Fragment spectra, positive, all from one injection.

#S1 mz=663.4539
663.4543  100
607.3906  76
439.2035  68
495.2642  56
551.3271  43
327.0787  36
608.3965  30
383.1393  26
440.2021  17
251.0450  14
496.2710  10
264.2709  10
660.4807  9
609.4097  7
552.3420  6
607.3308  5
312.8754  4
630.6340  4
Likely Tris(2,4-di-tert-butylphenyl)phosphate, CC(C)(C)c1ccc(OP(=O)(Oc2ccc(C(C)(C)C)cc2C(C)(C)C)Oc2ccc(C(C)(C)C)cc2C(C)(C)C)c(C(C)(C)C)c1 (C42H63O4P, [M+H]+). It comes off at 9.5 min.

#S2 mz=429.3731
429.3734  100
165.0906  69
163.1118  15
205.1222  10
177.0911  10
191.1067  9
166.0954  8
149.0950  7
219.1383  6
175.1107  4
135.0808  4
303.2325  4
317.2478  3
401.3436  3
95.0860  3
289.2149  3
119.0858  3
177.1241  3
Likely formula C29H48O2 ([M+H]+, ion C29H49O2+). Likely class: Prenol lipids. It comes off at 9.0 min.
Candidates for C29H48O2 [M+H]+, with the chance of each: C=C(C)CCCC(C)CCCC(C)CCCC1(C)CCc2c(C)c(O)c(C)c(C)c2O1: 0.30; C=C(C)C(CCC(C)CCCC(C)C)CCC1(C)CCc2c(C)c(O)c(C)c(C)c2O1: 0.03; none of these: 0.67

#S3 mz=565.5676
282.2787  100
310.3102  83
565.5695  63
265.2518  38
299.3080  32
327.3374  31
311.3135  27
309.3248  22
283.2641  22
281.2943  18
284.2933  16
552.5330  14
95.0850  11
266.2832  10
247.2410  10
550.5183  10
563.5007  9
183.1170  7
Fragments: 327.3374 C20H43N2O+, 310.3102 C20H40NO+, 282.2787 C18H36NO+. Ion formula probably C36H73N2O2+. It comes off at 8.8 min.
Candidates for C36H72N2O2 [M+H]+, with the chance of each: N-[2-(hexadecanoylamino)ethyl]octadecanamide, CCCCCCCCCCCCCCCCCC(=O)NCCNC(=O)CCCCCCCCCCCCCCC: 0.21; N-[4-(hexadecanoylamino)butyl]hexadecanamide, CCCCCCCCCCCCCCCC(=O)NCCCCNC(=O)CCCCCCCCCCCCCCC: 0.10; none of these: 0.69

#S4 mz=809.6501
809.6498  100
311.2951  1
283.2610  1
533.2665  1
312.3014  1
Ion formula probably C46H90NaO9+. Another ion of the same compound would help confirm this. It comes off at 9.6 min.

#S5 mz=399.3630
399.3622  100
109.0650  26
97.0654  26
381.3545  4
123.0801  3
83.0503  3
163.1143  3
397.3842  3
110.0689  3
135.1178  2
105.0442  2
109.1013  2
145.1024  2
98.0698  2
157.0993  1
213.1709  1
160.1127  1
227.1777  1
Likely formula C28H46O ([M+H]+, ion C28H47O+). Likely class: Steroids and steroid derivatives. This scan alone may not settle the call. It comes off at 9.0 min.
Candidates for C28H46O [M+H]+, with the chance of each: campest-4-en-3-one, CC(C)C(C)CCC(C)C1CCC2C3CCC4=CC(=O)CCC4(C)C3CCC12C: 0.39; CCC(C)CCCC(C)C1CCC2C3CCC4=CC(=O)CCC4(C)C3CCC12C: 0.08; CCC(CCCC1CCC2C3CCC4=CC(=O)CCC4(C)C3CCC12C)C(C)C: 0.04; CC(C)CCCC(C)C1CCC2C3C(C)CC4=CC(=O)CCC4(C)C3CCC12C: 0.03; CC(C)CCCC(C)C1CCC2C3CC(C)C4=CC(=O)CCC4(C)C3CCC12C: 0.03; none of these: 0.43

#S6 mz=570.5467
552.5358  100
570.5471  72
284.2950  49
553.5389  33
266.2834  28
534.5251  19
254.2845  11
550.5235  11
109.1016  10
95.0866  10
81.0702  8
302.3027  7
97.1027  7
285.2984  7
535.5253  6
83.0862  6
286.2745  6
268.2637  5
Losses from the precursor: H2O to 552.5358, 2 H2O to 534.5251. Fragments: 552.5358 C35H70NO3+, 284.2950 C18H38NO+. Tentatively the lipid Cer 35:0;O3 (C35H71NO4, [M+H]+). It comes off at 8.8 min.

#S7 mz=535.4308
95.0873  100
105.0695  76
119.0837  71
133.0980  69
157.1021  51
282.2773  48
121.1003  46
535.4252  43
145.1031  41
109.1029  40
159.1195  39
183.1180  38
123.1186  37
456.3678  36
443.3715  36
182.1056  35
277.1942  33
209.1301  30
Low-mass fragments fit 105.0695 C8H9+. It comes off at 9.4 min.

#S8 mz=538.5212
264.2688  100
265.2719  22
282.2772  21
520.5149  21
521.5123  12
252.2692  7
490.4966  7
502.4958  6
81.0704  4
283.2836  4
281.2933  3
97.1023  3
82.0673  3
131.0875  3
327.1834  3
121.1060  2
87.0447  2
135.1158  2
Candidate ion formulas, none certain: C34H68NO3+ (score 0.20, explains 30%). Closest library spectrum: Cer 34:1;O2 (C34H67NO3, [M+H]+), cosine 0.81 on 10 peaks; too weak to name it. It comes off at 9.1 min.

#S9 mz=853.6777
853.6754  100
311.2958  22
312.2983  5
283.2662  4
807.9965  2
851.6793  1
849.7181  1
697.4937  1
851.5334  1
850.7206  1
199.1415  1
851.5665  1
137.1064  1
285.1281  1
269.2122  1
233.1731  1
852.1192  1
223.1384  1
Ion formula probably C46H94NO12+. The selected precursor is its M+1 isotope peak. It comes off at 9.3 min.

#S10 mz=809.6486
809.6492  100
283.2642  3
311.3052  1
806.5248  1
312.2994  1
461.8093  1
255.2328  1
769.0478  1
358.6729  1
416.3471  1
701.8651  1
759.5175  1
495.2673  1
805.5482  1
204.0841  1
Ion formula probably C46H90NaO9+. Another ion of the same compound would help confirm this. It comes off at 9.6 min.

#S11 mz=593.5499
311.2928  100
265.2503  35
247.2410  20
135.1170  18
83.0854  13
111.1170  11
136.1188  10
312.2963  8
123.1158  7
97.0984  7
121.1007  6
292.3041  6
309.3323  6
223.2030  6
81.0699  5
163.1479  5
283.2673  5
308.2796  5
Composition C38H73O4+; not identified further. This scan alone may not settle the call. It comes off at 9.4 min.

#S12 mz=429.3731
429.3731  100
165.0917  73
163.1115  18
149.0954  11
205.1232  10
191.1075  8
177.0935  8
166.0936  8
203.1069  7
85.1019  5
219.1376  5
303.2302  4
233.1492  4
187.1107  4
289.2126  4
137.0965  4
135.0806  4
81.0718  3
Likely formula C29H48O2 ([M+H]+, ion C29H49O2+). Likely class: Prenol lipids. It comes off at 9.0 min.
Candidates for C29H48O2 [M+H]+, with the chance of each: C=C(C)CCCC(C)CCCC(C)CCCC1(C)CCc2c(C)c(O)c(C)c(C)c2O1: 0.30; C=C(C)C(CCC(C)CCCC(C)C)CCC1(C)CCc2c(C)c(O)c(C)c(C)c2O1: 0.03; none of these: 0.67

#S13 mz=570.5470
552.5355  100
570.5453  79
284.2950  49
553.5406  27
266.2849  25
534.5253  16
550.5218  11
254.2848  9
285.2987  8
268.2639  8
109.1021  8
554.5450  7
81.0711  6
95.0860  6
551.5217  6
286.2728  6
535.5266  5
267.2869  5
Tentatively the lipid Cer 35:0;O3 (C35H71NO4, [M+H]+). It comes off at 8.8 min.

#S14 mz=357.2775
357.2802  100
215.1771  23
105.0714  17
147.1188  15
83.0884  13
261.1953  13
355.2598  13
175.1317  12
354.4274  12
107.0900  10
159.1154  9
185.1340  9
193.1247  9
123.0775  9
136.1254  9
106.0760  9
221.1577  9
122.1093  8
Unassigned. It comes off at 9.1 min.

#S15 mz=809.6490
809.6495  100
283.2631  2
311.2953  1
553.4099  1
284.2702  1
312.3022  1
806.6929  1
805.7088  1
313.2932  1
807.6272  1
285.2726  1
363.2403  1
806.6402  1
Ion formula probably C46H90NaO9+. Another ion of the same compound would help confirm this. It comes off at 9.6 min.

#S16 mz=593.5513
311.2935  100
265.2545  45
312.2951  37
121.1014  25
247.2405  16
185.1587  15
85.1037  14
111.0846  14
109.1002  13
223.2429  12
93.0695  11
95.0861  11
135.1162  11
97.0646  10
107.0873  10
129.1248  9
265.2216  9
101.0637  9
Composition C38H73O4+; not identified further. This scan alone may not settle the call. It comes off at 9.4 min.

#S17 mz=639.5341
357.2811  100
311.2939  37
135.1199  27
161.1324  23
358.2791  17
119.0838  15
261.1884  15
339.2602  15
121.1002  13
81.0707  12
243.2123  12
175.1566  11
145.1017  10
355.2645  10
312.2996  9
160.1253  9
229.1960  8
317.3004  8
Ion formula probably C42H71O4+. It comes off at 9.2 min.

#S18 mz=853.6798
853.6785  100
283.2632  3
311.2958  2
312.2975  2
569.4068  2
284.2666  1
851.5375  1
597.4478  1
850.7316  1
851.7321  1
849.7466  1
Ion formula probably C46H94NO12+. The selected precursor is its M+1 isotope peak. It comes off at 9.4 min.

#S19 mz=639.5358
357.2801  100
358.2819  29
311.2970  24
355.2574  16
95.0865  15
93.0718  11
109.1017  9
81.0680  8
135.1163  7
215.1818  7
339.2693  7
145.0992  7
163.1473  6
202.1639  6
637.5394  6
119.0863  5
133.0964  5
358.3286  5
Ion formula probably C42H71O4+. It comes off at 9.2 min.

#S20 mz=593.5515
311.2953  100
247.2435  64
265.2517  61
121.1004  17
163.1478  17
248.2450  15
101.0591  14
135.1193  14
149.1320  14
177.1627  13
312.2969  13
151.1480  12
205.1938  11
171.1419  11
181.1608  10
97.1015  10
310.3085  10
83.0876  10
Ion formula probably C38H73O4+. This scan alone may not settle the call. It comes off at 9.4 min.

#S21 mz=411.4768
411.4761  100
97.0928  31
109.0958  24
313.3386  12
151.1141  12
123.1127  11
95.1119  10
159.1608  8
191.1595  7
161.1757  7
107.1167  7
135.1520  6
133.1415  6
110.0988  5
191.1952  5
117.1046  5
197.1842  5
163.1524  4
Low-mass fragments fit 159.1608 C7H19N4+. It comes off at 8.9 min.

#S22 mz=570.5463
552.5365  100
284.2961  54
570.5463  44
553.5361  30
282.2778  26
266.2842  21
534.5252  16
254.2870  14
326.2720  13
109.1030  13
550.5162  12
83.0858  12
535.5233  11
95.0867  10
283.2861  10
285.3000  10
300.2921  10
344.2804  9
Losses from the precursor: H2O to 552.5365, 2 H2O to 534.5252. Probably Cer 35:0;O3, C35H71NO4, as [M+H]+. This scan alone may not settle the call. It comes off at 9.0 min.

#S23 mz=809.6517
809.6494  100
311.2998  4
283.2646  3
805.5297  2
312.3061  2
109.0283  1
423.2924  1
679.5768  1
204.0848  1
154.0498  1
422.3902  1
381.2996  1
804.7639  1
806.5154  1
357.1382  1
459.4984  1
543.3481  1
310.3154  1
Low-mass fragments fit 154.0498 C7H8NO3+, 109.0283 C6H5O2+. It comes off at 9.5 min.

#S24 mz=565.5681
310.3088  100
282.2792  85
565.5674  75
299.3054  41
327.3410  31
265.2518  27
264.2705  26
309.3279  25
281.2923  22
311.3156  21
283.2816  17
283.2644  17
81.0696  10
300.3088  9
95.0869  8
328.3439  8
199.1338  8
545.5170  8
Ion formula probably C36H73N2O2+. The call may need more than this one scan. It comes off at 8.7 min.

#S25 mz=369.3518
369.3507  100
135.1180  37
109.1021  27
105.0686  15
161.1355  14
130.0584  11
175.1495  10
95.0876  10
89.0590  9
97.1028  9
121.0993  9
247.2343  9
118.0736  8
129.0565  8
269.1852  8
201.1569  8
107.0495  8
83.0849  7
Composition C27H45+; not identified further. This scan alone may not settle the call. It comes off at 9.2 min.

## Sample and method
Source: Homo sapiens
Mass spectrometer: maXis
Preparation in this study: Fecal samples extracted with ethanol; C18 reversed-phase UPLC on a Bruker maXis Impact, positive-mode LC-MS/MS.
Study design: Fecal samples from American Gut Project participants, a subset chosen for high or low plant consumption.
Run details: material: feces; method: C18 RP-UPLC, Bruker maXis Impact, positive mode; extract: ethanol
Study: AGP high/low plant consumption subset
MassIVE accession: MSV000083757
